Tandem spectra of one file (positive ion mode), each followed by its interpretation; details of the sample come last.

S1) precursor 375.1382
large [>10%]: [165.0546 [C9H9O3+]	129.1022 [C6H13N2O+]	61.0400]
small [<10%]: [226.1191	201.1233 [C9H17N2O3+ (C5H3N4NaO2 lost)]	198.1241	183.0651 [C9H11O4+ (C5H9N6NaO lost)]	148.0603	137.0595	133.0607	121.0647 [C8H9O+]	121.0285	86.0965 [C5H12N+]	84.0808 [C5H10N+]]
-> Ion formula probably C14H20N6NaO5+. Another ion of the same compound would help confirm this. Retention 0.6 min.

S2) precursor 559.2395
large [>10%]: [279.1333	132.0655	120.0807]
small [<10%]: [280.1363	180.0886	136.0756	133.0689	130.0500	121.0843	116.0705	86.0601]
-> Fragments with one fitting formula: 132.0655 C5H10NO3+, 120.0807 C8H10N+, 86.0601 C4H8NO+. Ranked ion formulas (unconfirmed): C27H35N4O9+ (96% of fragment height). Retention 0.6 min.

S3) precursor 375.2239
large [>10%]: [375.2241 [C16H31N4O6+ (precursor)]	357.2129 [C16H29N4O5+ (H2O lost)]	244.1290 [C10H18N3O4+ (C6H13NO2 lost)]	226.1186 [C10H16N3O3+ (C6H15NO3 lost)]	201.1233 [C9H17N2O3+ (C7H14N2O3 lost)]	198.1237 [C9H16N3O2+ (C7H15NO4 lost)]	147.0763 [C5H11N2O3+]	130.0498 [C5H8NO3+]	129.1021 [C6H13N2O+]	114.0662 [C4H8N3O+]	86.0965 [C5H12N+]	84.0809 [C5H10N+]	61.0400]
small [<10%]: [120.0808 [C8H10N+]]
-> [M+H]+ of C16H30N4O6; a weak lead is Leu-Lys-Asp, CC(C)CC(N)C(=O)NC(CCCCN)C(=O)NC(CC(=O)O)C(=O)O or something close to it. Retention 0.5 min.

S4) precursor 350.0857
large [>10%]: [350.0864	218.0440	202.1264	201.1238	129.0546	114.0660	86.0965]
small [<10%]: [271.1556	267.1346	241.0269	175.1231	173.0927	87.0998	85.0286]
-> Losses from the precursor: C5H8O4 to 218.0440. Fragments with one fitting formula: 129.0546 C6H9O3+, 114.0660 C4H8N3O+, 86.0965 C5H12N+, 85.0286 C4H5O2+. Retention 0.6 min.

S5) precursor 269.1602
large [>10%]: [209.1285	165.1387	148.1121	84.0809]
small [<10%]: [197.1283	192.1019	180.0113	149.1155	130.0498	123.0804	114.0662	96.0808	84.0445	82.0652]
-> Ranked ion formulas (unconfirmed): C12H21N4O3+ (95% of fragment height). The first would be C12H20N4O3 as [M+H]+. If C12H21N4O3+: main product ions: 209.1285 C11H17N2O2+, 197.1283 C10H17N2O2+, 192.1019 C11H14NO2+, 165.1387 C10H17N2+, 148.1121 C10H14N+, 130.0498 C5H8NO3+, 123.0804 C8H11O+, 114.0662 C4H8N3O+, 96.0808 C6H10N+, 84.0809 C5H10N+, 84.0445 C4H6NO+, 82.0652 C5H8N+. Retention 0.6 min.

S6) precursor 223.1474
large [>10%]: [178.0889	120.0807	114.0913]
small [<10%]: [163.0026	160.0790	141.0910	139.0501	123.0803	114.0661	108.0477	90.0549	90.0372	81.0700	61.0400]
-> Losses from the precursor: C2H7N to 178.0889. Fragments with one fitting formula: 90.0549 C3H8NO2+. Ranked ion formulas (unconfirmed): C9H23N2O2S+ (70% of fragment height). Retention 0.5 min.

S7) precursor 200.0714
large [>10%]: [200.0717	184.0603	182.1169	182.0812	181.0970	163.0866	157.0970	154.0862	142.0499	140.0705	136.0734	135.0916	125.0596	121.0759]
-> Ion formula probably C7H15NNaO2S+. Another ion of the same compound would help confirm this. Retention 0.5 min.

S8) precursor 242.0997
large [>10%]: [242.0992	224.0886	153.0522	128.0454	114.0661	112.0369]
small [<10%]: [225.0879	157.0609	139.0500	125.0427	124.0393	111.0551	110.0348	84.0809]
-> Likely formula C9H17NO5 ([M+Na]+, ion C9H17NNaO5+). Retention 0.5 min.

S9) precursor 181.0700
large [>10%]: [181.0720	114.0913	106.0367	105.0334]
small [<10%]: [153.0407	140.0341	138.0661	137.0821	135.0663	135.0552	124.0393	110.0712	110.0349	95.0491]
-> Ion formula probably C7H9N4O2+. Retention 0.6 min.

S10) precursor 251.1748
large [>10%]: [251.1751 [C14H23N2O2+ (precursor)]	137.0457	130.0862 [C6H12NO2+ (C8H11N lost)]	105.0698 [C8H9+ (C6H14N2O2 lost)]	84.0808 [C5H10N+ (C9H13NO2 lost)]]
small [<10%]: [206.1538 [C13H20NO+ (CH3NO lost)]	192.1015 [C11H14NO2+ (C3H9N lost)]	148.1119 [C10H14N+ (C4H9NO2 lost)]	146.0962	138.0496	136.0617	122.0964 [C8H12N+ (C6H11NO2 lost)]	114.0661	94.0650]
-> Likely formula C14H22N2O2 ([M+H]+, ion C14H23N2O2+). Retention 0.6 min.
Chance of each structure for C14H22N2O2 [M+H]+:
- NC(CCCCNCCc1ccccc1)C(=O)O 21%
- 6-amino-2-(2-phenylethylamino)hexanoic acid, NCCCCC(NCCc1ccccc1)C(=O)O 19%
- not listed 60%

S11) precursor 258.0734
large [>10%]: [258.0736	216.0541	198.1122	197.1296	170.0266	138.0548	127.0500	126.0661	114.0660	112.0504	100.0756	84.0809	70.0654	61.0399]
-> Ion formula C9H17KNO5+; adduct and structure open. Another ion of the same compound would help confirm this. Retention 0.5 min.

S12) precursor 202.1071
large [>10%]: [202.1068 [C9H16NO4+ (precursor)]	184.0967 [C9H14NO3+ (H2O lost)]	184.0605	156.1383	150.9798	142.0862 [C7H12NO2+ (C2H4O2 lost)]	132.9695	124.0756 [C7H10NO+ (C2H6O3 lost)]	116.0706 [C5H10NO2+ (C4H6O2 lost)]	116.0341 [C4H6NO3+ (C5H10O lost)]	114.1277 [C7H16N+ (C2O4 lost)]	100.0756 [C5H10NO+ (C4H6O3 lost)]	81.0700 [C6H9+ (C3H7NO4 lost)]	70.0654 [C4H8N+ (C5H8O4 lost)]]
-> Likely formula C9H15NO4 ([M+H]+, ion C9H16NO4+). Retention 0.5 min.

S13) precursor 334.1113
large [>10%]: [334.1118 [C12H17N5NaO5+ (precursor)]	202.0698 [C7H9N5NaO+ (C5H8O4 lost)]	137.0596 [C8H9O2+ (C4H8N5NaO3 lost)]	114.0662 [C4H8N3O+]	104.0527	86.0965 [C5H12N+]	85.0285 [C4H5O2+]]
small [<10%]: [243.1338	203.0669	185.0559 [C7H9N2O4+ (C5H8N3NaO lost)]	175.0716 [C6H11N2O4+ (C6H6N3NaO lost)]	173.0810 [C8H13O4+ (C4H4N5NaO lost)]	155.0699 [C8H11O3+ (C4H6N5NaO2 lost)]	60.0812 [C3H10N+]]
-> Likely formula C12H17N5O5 ([M+Na]+, ion C12H17N5NaO5+). Retention 0.6 min.
Chance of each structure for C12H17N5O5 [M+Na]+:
- N2,N2-Dimethylguanosine, CN(C)c1nc2c(ncn2C2OC(CO)C(O)C2O)c(=O)[nH]1 23%
- not listed 77%

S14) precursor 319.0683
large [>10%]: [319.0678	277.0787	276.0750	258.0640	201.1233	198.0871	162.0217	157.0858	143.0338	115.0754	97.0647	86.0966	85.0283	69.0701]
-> Fragments with one fitting formula: 115.0754 C6H11O2+, 86.0966 C5H12N+, 85.0283 C4H5O2+, 69.0701 C5H9+. Retention 0.5 min.

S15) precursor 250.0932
large [>10%]: [250.0928 [C10H12N5O3+ (precursor)]	137.0457 [C5H5N4O+ (C5H7NO2 lost)]	136.0618 [C5H6N5+ (C5H6O3 lost)]	72.0810]
small [<10%]: [231.1246	204.1136	189.0469	186.1025	148.0259	147.0250	134.0712 [C7H8N3+ (C3H4N2O3 lost)]	130.0862	84.0808	70.0654 [C4H8N+ (C6H4N4O3 lost)]]
-> Likely formula C10H11N5O3 ([M+H]+, ion C10H12N5O3+). Retention 0.5 min.
Chance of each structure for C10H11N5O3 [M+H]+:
- Nc1ncnc2c1ncn2C1OC(CO)C2OC21 11%
- Nc1ncnc2c1ncn2C1C=C(O)C(CO)O1 (in silico) 7%
- Nc1ncnc2c1ncn2C1OC(CO)=CC1O 6%
- 2-(6-aminopurin-9-yl)-5-methylideneoxolane-3,4-diol, C=C1OC(n2cnc3c(N)ncnc32)C(O)C1O 3%
- not listed 73%

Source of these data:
Source: Homo sapiens
MS platform: Q Exactive
Preparation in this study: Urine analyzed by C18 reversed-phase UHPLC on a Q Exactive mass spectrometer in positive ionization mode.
Material: urine
Method: C18 RP-UHPLC positive mode, Q Exactive
Clinical group: type 1 diabetes
Dataset: SEED Grants - - Urine
